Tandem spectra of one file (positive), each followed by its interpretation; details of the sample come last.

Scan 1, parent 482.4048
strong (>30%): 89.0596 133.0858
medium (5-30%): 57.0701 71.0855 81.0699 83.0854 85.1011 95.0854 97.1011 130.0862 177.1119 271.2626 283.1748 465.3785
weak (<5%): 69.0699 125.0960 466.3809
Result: Mass differences fit NH3 to 465.3785. C25H56NO7+; most likely C25H52O7 as [M+NH4]+. No structure assigned. This scan alone may not settle the call. Confidence 0.83. RT = 465 s.
Chance of each structure for C25H52O7 [M+NH4]+: 24% CCCCCCCCCCCCCOCCOCCOCCOCCOCCOCCO; 5% CCCCCCCCCCCC(C)OCCOCCOCCOCCOCCOCCO (in silico); 71% other

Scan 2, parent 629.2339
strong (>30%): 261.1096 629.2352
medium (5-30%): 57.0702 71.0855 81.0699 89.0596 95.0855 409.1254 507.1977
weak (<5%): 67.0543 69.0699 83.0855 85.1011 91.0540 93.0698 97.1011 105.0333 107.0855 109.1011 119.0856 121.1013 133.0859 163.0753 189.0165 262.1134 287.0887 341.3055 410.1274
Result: C34H38NaO10+; most likely C34H38O10 as [M+Na]+. No structure assigned. Confidence 0.79. RT = 462 s

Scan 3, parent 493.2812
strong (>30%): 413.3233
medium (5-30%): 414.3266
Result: Mass differences fit SO3 to 413.3233. C22H46NaO8S+; most likely C22H46O8S as [M+Na]+. No structure assigned. Confidence 0.76. RT = 463 s.
Chance of each structure for C22H46O8S [M+Na]+: 41% CCCCCCCCCCCCCCOCCOCCOCCOCCOS(=O)(=O)O; 59% other

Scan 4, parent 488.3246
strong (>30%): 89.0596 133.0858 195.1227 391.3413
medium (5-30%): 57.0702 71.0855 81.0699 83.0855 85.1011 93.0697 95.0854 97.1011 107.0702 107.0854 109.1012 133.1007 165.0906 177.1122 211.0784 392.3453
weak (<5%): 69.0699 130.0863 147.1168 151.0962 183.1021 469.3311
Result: Assigned ions: 391.3413 C22H47O5+, 89.0596 C4H9O2+. Tentatively CCCCCCCCCCCCCCOCCOCCOCCOCCOS(=O)(=O)O or a related isomer (C22H46O8S, [M+NH4]+). Confidence 0.55. RT = 465 s.
Chance of each structure for C22H46O8S [M+NH4]+: 55% CCCCCCCCCCCCCCOCCOCCOCCOCCOS(=O)(=O)O; 45% other

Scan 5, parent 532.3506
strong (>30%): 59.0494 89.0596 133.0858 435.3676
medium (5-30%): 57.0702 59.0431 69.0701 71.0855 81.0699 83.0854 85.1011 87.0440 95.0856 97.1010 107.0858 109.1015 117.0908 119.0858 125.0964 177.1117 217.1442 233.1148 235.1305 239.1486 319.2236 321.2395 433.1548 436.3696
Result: Fragment formulas: 435.3676 C24H51O6+, 133.0858 C6H13O3+, 89.0596 C4H9O2+, 59.0494 C3H7O+. Tentatively CCCCCCCCCCCCCCOCCOCCOCCOCCOCCOS(=O)(=O)O or a related isomer (C24H50O9S, [M+NH4]+). Likely class: Organic sulfuric acids and derivatives. Confidence 0.65. RT = 466 s.
Chance of each structure for C24H50O9S [M+NH4]+: 65% CCCCCCCCCCCCCCOCCOCCOCCOCCOCCOS(=O)(=O)O; 35% other

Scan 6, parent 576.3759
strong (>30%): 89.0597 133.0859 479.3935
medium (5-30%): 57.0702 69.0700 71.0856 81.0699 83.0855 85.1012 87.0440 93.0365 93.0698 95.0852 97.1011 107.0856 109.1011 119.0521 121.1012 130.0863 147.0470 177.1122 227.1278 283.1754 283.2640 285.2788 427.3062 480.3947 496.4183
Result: Mass differences fit SO3 to 496.4183. Main product ions: 479.3935 C26H55O7+, 133.0859 C6H13O3+, 89.0597 C4H9O2+. [M+NH4]+ of C26H54O10S; probably CCCCCCCCCCCCCCOCCOCCOCCOCCOCCOCCOS(=O)(=O)O or a near isomer. Confidence 0.72. RT = 469 s.
Chance of each structure for C26H54O10S [M+NH4]+: 72% CCCCCCCCCCCCCCOCCOCCOCCOCCOCCOCCOS(=O)(=O)O; 28% other

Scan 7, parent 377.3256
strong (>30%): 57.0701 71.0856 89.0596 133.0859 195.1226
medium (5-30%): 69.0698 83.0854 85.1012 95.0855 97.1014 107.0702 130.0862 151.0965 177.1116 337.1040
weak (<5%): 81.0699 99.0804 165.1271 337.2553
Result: Tentatively 2-[2-[2-(2-tridecoxyethoxy)ethoxy]ethoxy]ethanol, CCCCCCCCCCCCCOCCOCCOCCOCCO or a related isomer (C21H44O5, [M+H]+). Confidence 0.56. RT = 468 s.
Chance of each structure for C21H44O5 [M+H]+: 56% 2-[2-[2-(2-tridecoxyethoxy)ethoxy]ethoxy]ethanol, CCCCCCCCCCCCCOCCOCCOCCOCCO; 44% other

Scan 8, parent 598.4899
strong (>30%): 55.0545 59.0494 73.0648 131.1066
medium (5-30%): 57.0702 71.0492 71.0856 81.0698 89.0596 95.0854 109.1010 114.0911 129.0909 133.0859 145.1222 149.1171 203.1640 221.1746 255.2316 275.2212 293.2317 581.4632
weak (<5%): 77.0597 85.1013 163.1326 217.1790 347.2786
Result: Best ion formula, uncertain: C31H68NO9+. Confidence 0.55. RT = 463 s.
Chance of each structure for C31H64O9 [M+NH4]+: 11% OCCCCOCCCCOCCCCOCCCCOCCCCOCCCCOCCCCOCCCO (in silico); 89% other

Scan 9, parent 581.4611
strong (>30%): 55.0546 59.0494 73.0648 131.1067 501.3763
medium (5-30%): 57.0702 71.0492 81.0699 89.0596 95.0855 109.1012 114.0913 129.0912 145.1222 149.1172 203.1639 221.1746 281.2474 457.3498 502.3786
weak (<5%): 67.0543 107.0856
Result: Peaks explained: 73.0648 C4H9O+, 59.0494 C3H7O+, 55.0546 C4H7+. Best ion formula, uncertain: C31H65O9+. Confidence 0.50. RT = 469 s

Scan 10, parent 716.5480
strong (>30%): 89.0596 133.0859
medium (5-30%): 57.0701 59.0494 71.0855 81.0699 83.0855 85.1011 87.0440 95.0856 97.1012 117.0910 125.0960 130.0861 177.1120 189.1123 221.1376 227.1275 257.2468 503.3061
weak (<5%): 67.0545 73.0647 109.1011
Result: Peaks explained: 177.1120 C8H17O4+, 133.0859 C6H13O3+, 89.0596 C4H9O2+, 85.1011 C6H13+, 71.0855 C5H11+, 57.0701 C4H9+. Tentatively CCCCCCCCCCCCCCOCCOCCOCCOCCOCCOCCOCCOCCOCCOCCOCCO or a related isomer (C36H74O12, [M+NH4]+). Confidence 0.53. RT = 470 s.
Chance of each structure for C36H74O12 [M+NH4]+: 53% CCCCCCCCCCCCCCOCCOCCOCCOCCOCCOCCOCCOCCOCCOCCOCCO; 47% other

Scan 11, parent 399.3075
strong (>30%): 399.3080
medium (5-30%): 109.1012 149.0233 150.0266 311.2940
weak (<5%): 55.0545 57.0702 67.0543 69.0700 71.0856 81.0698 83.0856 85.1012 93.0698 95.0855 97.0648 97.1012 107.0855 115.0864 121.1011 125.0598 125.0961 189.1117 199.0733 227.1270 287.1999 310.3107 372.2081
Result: C21H44NaO5+; most likely C21H44O5 as [M+Na]+. No structure assigned. This ion alone may not settle the call. Confidence 0.83. RT = 468 s

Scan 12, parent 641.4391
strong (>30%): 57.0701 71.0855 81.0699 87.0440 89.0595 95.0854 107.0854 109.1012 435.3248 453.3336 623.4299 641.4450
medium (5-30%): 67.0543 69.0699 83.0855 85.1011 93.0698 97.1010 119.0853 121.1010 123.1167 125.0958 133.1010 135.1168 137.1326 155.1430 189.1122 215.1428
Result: Mass differences fit H2O to 623.4299. Fragments with one fitting formula: 109.1012 C8H13+, 107.0854 C8H11+, 95.0854 C7H11+, 87.0440 C4H7O2+, 81.0699 C6H9+. Candidate ion formulas, none certain: C34H66KO8+ (score 0.30, explains 100%). RT = 470 s

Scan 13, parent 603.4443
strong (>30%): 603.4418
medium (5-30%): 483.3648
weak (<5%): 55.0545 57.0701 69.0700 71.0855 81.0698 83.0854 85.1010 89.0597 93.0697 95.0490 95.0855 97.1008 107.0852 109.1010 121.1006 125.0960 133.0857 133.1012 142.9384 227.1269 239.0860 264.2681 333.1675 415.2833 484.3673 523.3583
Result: Best ion formula, uncertain: C31H64NaO9+. This ion alone may not settle the call. Confidence 0.51. RT = 463 s

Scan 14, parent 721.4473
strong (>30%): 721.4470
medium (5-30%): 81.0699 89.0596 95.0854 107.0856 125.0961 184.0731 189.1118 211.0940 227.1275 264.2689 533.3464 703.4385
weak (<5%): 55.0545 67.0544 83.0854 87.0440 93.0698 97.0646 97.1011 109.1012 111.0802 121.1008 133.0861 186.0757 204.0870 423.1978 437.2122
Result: Mass differences fit H2O to 703.4385. Fragments with one fitting formula: 125.0961 C8H13O+, 107.0856 C8H11+, 95.0854 C7H11+, 89.0596 C4H9O2+, 81.0699 C6H9+. Possible markers: 89.0596 (polyethylene glycol unit). RT = 464 s

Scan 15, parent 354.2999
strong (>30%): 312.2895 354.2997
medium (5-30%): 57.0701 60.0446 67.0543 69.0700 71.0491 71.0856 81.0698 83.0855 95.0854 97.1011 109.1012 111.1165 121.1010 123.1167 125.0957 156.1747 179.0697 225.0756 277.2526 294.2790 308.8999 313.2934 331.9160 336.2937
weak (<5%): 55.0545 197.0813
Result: Mass differences fit C2H2O to 312.2895, C2H4O2 to 294.2790. C21H40NO3+; most likely C21H39NO3 as [M+H]+. No structure assigned. Confidence 0.73. RT = 468 s

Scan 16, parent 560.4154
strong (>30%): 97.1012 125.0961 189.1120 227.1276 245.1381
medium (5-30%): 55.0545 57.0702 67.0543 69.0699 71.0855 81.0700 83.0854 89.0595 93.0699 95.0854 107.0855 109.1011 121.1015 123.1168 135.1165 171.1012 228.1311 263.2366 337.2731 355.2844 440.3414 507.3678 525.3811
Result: Best ion formula, uncertain: C30H58NO8+. RT = 466 s

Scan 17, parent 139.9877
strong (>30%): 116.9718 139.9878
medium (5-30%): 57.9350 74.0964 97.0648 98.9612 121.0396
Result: Reads as inorganic or metal-containing ion. Confidence 0.80. RT = 462 s

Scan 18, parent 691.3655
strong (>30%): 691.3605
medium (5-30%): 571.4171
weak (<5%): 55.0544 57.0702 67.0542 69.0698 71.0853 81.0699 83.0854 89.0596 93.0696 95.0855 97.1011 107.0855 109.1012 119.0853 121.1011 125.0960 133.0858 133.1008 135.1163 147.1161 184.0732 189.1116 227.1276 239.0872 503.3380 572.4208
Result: Fragments with one fitting formula: 125.0960 C8H13O+, 109.1012 C8H13+, 95.0855 C7H11+, 89.0596 C4H9O2+, 81.0699 C6H9+. Possible markers: 89.0596 (polyethylene glycol unit). RT = 468 s

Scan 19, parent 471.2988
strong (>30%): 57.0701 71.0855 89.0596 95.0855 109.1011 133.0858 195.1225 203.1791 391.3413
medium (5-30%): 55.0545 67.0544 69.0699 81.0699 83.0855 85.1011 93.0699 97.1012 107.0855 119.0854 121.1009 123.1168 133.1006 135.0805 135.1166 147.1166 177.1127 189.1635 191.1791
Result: Mass differences fit SO3 to 391.3413. C22H47O8S+; most likely C22H46O8S as [M+H]+. No structure assigned. This scan alone may not settle the call. Confidence 0.84. RT = 464 s.
Chance of each structure for C22H46O8S [M+H]+: 43% CCCCCCCCCCCCCCOCCOCCOCCOCCOS(=O)(=O)O; 57% other

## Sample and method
Source given for the study: built environment
Instrument: Q Exactive
Method: C18 positive ESI Q Exactive Plus
Surface location: MensRestroom_DoorHandle
Material: metal surface swab
Setting: teaching building
Extract: 50% ethanol
Project: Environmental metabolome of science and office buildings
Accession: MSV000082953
